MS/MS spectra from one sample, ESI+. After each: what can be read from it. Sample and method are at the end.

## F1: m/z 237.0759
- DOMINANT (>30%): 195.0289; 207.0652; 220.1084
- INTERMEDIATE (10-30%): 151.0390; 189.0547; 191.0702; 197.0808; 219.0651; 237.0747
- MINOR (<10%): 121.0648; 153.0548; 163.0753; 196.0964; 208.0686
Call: Likely formula C12H12O5 ([M+H]+, ion C12H13O5+). Observed at 153 s.
Assigned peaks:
121.0648 C8H9O+
151.0390 C8H7O3+ loss of C4H6O2
153.0548 C8H9O3+ loss of C4H4O2
163.0753 C10H11O2+ loss of C2H2O3
189.0547 C11H9O3+ loss of CH4O2
191.0702 C11H11O3+ loss of CH2O2
195.0289 C9H7O5+ loss of C3H6
207.0652 C11H11O4+ loss of CH2O
219.0651 C12H11O4+ loss of H2O
237.0747 precursor

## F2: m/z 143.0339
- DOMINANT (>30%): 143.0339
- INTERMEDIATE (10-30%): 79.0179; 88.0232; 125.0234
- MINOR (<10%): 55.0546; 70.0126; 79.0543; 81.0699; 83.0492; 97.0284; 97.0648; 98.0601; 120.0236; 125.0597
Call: Likely formula C6H6O4 ([M+H]+, ion C6H7O4+). Observed at 153 s.

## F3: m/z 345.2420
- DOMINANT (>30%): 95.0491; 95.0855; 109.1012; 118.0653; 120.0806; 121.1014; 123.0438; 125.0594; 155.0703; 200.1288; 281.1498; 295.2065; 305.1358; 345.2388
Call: By mass alone: 155.0703 C8H11O3+, 125.0594 C7H9O2+, 123.0438 C7H7O2+, 121.1014 C9H13+, 120.0806 C8H10N+, 118.0653 C8H8N+, 109.1012 C8H13+, 95.0855 C7H11+, 95.0491 C6H7O+. Possible markers: 120.0806 (phenylalanine immonium). Observed at 154 s.

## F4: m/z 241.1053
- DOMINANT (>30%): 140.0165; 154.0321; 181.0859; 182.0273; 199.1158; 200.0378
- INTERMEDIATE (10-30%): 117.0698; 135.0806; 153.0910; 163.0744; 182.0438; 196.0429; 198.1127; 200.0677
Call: By mass alone: 135.0806 C9H11O+, 117.0698 C9H9+. Observed at 155 s.

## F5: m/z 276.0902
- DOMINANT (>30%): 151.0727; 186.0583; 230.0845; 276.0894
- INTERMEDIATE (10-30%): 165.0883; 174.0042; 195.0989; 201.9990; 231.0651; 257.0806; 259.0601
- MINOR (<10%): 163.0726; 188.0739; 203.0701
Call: Probably not a sample metabolite as such: calcium adduct ion, CaC13H18NO3+. Observed at 155 s.

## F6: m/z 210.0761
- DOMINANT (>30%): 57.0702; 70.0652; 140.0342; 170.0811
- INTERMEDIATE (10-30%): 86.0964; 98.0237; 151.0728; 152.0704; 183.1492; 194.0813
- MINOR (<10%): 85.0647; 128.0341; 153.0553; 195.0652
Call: Tentative composition C10H12NO4+. Observed at 156 s.
Assigned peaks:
57.0702 C4H9+
70.0652 C4H8N+
85.0647 C5H9O+
98.0237 C4H4NO2+
128.0341 C5H6NO3+ loss of C5H6O
140.0342 C6H6NO3+ loss of C4H6O
152.0704 C8H10NO2+ loss of C2H2O2
153.0553 C8H9O3+ loss of C2H3NO

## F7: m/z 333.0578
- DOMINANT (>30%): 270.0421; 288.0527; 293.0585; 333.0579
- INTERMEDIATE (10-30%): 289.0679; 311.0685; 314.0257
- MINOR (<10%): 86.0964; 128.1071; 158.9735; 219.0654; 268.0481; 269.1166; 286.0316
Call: Neutral losses: CO2 to 289.0679. By mass alone: 128.1071 C7H14NO+, 86.0964 C5H12N+. Possible markers: 86.0964 (leucine or isoleucine immonium). Observed at 157 s.

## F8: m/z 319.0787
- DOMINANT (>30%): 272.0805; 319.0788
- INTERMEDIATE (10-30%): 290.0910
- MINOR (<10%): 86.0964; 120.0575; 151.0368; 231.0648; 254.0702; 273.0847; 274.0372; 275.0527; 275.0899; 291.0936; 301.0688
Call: Likely formula C14H16O7 ([M+Na]+, ion C14H16NaO7+). Observed at 157 s.

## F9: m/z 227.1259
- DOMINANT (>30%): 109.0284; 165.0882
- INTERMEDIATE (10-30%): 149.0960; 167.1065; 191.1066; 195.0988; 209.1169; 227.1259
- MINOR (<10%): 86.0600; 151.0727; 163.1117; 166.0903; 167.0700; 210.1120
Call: Neutral losses: CH4O to 195.0988. By mass alone: 149.0960 C10H13O+, 109.0284 C6H5O2+. Observed at 157 s.

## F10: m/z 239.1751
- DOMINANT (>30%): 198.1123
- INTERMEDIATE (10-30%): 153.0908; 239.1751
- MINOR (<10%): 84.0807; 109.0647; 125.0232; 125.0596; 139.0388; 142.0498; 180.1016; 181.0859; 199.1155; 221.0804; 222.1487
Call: Tentative composition C13H23N2O2+. Another ion of the same compound would help confirm this. Some main peaks are unassigned, so the spectrum may be mixed. Observed at 158 s.

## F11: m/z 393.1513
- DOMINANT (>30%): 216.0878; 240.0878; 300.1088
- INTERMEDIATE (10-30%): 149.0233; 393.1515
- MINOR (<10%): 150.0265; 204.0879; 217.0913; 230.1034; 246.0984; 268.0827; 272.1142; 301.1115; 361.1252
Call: Tentatively COC(=O)NC(C(=O)OC)C(O)Cc1c(C)nc2n(C)c3nc[nH]c3c(=O)n12 (C16H20N6O6, [M+H]+). Class: Carboxylic acids and derivatives. Observed at 158 s.
Candidates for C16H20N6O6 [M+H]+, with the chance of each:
COC(=O)NC(C(=O)OC)C(O)Cc1c(C)nc2n(C)c3nc[nH]c3c(=O)n12 (0.67)
COC(=O)NC(CC(O)c1c(C)nc2n(C)c3nc[nH]c3c(=O)n12)C(=O)OC (in silico) (0.03)
none of these (0.30)
Assigned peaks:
149.0233 C8H5O3+
204.0879 C9H10N5O+
216.0878 C10H10N5O+
230.1034 C11H12N5O+
240.0878 C12H10N5O+
246.0984 C11H12N5O2+
268.0827 C13H10N5O2+
272.1142 C13H14N5O2+
300.1088 C14H14N5O3+ loss of C2H7NO3
361.1252 C15H17N6O5+ loss of CH4O
393.1515 precursor

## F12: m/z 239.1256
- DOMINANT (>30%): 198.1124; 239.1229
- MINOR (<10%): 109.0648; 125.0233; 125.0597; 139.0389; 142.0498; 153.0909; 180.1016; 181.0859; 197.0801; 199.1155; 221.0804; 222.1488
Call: The ion is C11H20NaO4+. Another ion of the same compound would help confirm this. Some main peaks are unassigned, so the spectrum may be mixed. Observed at 159 s.

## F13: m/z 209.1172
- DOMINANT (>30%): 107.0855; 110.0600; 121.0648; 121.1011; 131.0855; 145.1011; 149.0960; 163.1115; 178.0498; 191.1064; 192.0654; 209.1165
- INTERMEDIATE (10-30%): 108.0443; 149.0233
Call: Neutral losses: H2O to 191.1064, CH2O2 to 163.1115, C2H4O2 to 149.0960, CH2O2 + H2O to 145.1011. By mass alone: 163.1115 C11H15O+, 149.0960 C10H13O+, 145.1011 C11H13+, 131.0855 C10H11+, 121.1011 C9H13+, 121.0648 C8H9O+, 107.0855 C8H11+. Observed at 159 s.

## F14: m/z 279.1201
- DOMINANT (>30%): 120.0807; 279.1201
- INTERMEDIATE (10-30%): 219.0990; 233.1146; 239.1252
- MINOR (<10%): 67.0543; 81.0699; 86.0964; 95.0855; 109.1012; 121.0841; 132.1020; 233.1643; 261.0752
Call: Neutral losses: CH2O2 to 233.1146, C2H4O2 to 219.0990. By mass alone: 132.1020 C6H14NO2+, 120.0807 C8H10N+, 95.0855 C7H11+, 86.0964 C5H12N+, 81.0699 C6H9+, 67.0543 C5H7+. Possible markers: 120.0807 (phenylalanine immonium). Observed at 162 s.

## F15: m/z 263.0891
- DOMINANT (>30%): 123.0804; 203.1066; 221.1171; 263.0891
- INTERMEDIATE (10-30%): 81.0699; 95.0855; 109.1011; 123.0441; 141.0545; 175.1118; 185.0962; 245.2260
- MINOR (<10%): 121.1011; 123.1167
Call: Likely formula C12H16O5 ([M+Na]+, ion C12H16NaO5+). This scan alone may not settle the call. Observed at 163 s.
Assigned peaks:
81.0699 C6H9+
95.0855 C7H11+
109.1011 C8H13+
121.1011 C9H13+
123.0441 C7H7O2+
123.0804 C8H11O+
123.1167 C9H15+
141.0545 C7H9O3+
263.0891 precursor

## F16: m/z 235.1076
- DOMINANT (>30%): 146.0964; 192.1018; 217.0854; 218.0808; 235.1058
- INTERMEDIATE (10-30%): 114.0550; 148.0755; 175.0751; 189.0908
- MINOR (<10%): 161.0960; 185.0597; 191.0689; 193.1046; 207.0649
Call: Likely formula C12H14N2O3 ([M+H]+, ion C12H15N2O3+). Observed at 163 s.
Assigned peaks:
114.0550 C5H8NO2+
146.0964 C10H12N+ loss of C2H3NO3
148.0755 C9H10NO+ loss of C3H5NO2
161.0960 C11H13O+ loss of CH2N2O2
175.0751 C11H11O2+ loss of CH4N2O
192.1018 C11H14NO2+ loss of HNCO
218.0808 C12H12NO3+ loss of NH3
235.1058 precursor

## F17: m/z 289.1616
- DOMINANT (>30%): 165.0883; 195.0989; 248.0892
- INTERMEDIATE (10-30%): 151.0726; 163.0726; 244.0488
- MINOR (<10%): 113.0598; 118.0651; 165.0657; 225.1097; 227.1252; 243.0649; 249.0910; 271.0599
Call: Tentative composition C10H21N6O4+. Observed at 165 s.

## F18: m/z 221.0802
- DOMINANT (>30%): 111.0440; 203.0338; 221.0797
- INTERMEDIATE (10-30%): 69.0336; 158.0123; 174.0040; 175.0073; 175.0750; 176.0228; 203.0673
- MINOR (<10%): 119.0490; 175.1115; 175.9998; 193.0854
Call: The ion is C12H13O4+. This scan alone may not settle the call. Observed at 166 s.

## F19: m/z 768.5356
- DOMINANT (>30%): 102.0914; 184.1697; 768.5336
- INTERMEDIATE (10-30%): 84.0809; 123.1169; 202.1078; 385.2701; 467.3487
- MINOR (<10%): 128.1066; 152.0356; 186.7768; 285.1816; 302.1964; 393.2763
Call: By mass alone: 123.1169 C9H15+, 102.0914 C5H12NO+, 84.0809 C5H10N+. Possible markers: 84.0809 (lysine or pipecolate immonium). Observed at 167 s.

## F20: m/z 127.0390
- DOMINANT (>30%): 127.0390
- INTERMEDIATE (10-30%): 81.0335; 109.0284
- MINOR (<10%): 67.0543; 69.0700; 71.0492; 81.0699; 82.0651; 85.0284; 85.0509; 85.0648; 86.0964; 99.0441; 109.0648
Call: Neutral losses: H2O to 109.0284, CO to 99.0441, C2H2O to 85.0284, CH2O2 to 81.0335. By mass alone: 109.0284 C6H5O2+, 99.0441 C5H7O2+, 85.0284 C4H5O2+, 81.0335 C5H5O+, 71.0492 C4H7O+, 67.0543 C5H7+. Observed at 167 s.

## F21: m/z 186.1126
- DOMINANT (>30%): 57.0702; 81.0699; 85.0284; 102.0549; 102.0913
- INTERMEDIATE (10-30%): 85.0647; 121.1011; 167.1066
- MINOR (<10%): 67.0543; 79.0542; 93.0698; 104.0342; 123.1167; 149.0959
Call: Likely formula C9H15NO3 ([M+H]+, ion C9H16NO3+). Observed at 168 s.
Candidates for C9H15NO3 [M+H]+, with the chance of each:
CC(=O)CC(=O)NC(=O)CC(C)C (in silico) (0.07)
2-methyl-N-(3-oxobutanoyl)butanamide, CCC(C)C(=O)NC(=O)CC(C)=O (0.06)
N-(3-oxobutanoyl)pentanamide, CCCCC(=O)NC(=O)CC(C)=O (0.04)
none of these (0.83)
Assigned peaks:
57.0702 C4H9+
67.0543 C5H7+
79.0542 C6H7+
81.0699 C6H9+
85.0284 C4H5O2+
85.0647 C5H9O+
93.0698 C7H9+ loss of C2H7NO3
102.0549 C4H8NO2+ loss of C5H8O
102.0913 C5H12NO+ loss of C4H4O2
104.0342 C3H6NO3+ loss of C6H10

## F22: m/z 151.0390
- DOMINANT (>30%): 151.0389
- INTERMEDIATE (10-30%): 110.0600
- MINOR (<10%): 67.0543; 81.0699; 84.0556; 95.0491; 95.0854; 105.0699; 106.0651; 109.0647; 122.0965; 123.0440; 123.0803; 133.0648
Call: The ion is C8H7O3+. Another ion of the same compound would help confirm this. Observed at 168 s.

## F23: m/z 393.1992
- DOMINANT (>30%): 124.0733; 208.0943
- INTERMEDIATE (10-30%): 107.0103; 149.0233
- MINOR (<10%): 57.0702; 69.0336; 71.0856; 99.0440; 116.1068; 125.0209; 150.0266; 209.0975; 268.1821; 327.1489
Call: Tentative composition C18H30N2NaO6+. Observed at 168 s.
Assigned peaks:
107.0103 C4H4NaO2+
124.0733 C5H11NNaO+
125.0209 C4H6NaO3+
149.0233 C8H5O3+
208.0943 C9H15NNaO3+

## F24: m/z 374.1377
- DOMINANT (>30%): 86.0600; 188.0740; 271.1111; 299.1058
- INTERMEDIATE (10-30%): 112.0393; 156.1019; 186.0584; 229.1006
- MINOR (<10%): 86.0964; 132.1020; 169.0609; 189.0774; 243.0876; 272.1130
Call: Likely formula C15H23N3O6S ([M+H]+, ion C15H24N3O6S+). Class: Carboxylic acids and derivatives. Observed at 169 s.
Assigned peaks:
86.0600 C4H8NO+
86.0964 C5H12N+
112.0393 C5H6NO2+
156.1019 C8H14NO2+
186.0584 C8H12NO2S+
188.0740 C8H14NO2S+
229.1006 C10H17N2O2S+
271.1111 C12H19N2O3S+
299.1058 C13H19N2O4S+ loss of C2H5NO2

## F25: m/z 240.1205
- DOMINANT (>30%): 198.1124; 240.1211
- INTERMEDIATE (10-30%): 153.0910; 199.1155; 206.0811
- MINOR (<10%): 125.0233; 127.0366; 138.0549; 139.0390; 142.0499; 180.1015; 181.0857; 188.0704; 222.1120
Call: Tentative composition C10H19NNaO4+. Another ion of the same compound would help confirm this. Observed at 169 s.
Assigned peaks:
125.0233 C6H5O3+
127.0366 C4H8NaO3+
138.0549 C7H8NO2+
139.0390 C7H7O3+
142.0499 C6H8NO3+ loss of C4H11NaO
153.0910 C9H13O2+ loss of CH6NNaO2
180.1015 C10H14NO2+ loss of H5NaO2
181.0857 C10H13O3+ loss of H6NNaO
198.1124 C10H16NO3+ loss of H3NaO
240.1211 precursor

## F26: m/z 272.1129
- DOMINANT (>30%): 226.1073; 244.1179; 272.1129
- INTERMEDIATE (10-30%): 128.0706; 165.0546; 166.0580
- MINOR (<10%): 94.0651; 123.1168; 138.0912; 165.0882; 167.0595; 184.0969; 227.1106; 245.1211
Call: Likely formula C12H17NO6 ([M+H]+, ion C12H18NO6+). This scan alone may not settle the call. Observed at 170 s.
Assigned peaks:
94.0651 C6H8N+
128.0706 C6H10NO2+
138.0912 C8H12NO+
165.0546 C9H9O3+
184.0969 C9H14NO3+ loss of C3H4O3
226.1073 C11H16NO4+ loss of CH2O2
244.1179 C11H18NO5+ loss of CO
272.1129 precursor

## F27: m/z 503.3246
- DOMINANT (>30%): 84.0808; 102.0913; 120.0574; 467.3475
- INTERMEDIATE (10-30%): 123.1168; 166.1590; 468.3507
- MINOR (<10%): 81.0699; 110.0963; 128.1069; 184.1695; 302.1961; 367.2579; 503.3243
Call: Neutral losses: HCl to 467.3475. By mass alone: 166.1590 C11H20N+, 123.1168 C9H15+, 102.0913 C5H12NO+, 84.0808 C5H10N+. Possible markers: 84.0808 (lysine or pipecolate immonium). Observed at 170 s.

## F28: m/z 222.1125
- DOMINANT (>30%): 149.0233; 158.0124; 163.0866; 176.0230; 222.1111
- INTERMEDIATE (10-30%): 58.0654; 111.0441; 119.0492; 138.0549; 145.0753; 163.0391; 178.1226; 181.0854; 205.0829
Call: The ion is C12H16NO3+. Observed at 170 s.
Assigned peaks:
58.0654 C3H8N+
111.0441 C6H7O2+
119.0492 C8H7O+
138.0549 C7H8NO2+ loss of C5H8O
149.0233 C8H5O3+ loss of C4H11N
163.0391 C9H7O3+ loss of C3H9N
178.1226 C11H16NO+ loss of CO2
181.0854 C10H13O3+ loss of C2H3N
222.1111 precursor

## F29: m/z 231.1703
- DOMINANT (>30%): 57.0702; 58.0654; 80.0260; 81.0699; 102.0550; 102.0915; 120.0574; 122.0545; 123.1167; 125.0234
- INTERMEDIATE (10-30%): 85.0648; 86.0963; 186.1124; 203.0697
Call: Likely formula C11H19NO3 ([M+NH4]+, ion C11H23N2O3+). Observed at 171 s.
Assigned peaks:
57.0702 C4H9+
58.0654 C3H8N+
80.0260 C5H4O+•
81.0699 C6H9+
85.0648 C5H9O+
86.0963 C5H12N+
102.0550 C4H8NO2+
102.0915 C5H12NO+
120.0574 C8H8O+•
123.1167 C9H15+
125.0234 C6H5O3+
186.1124 C9H16NO3+ loss of C2H7N

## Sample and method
Source: Alternaria
Mass spectrometer: Q Exactive
Time: 3 weeks
Extract: ethyl acetate
Material: fungal culture extract
Method: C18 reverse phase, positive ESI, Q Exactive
Data set: Chemical and Genetic Fungal Diversity
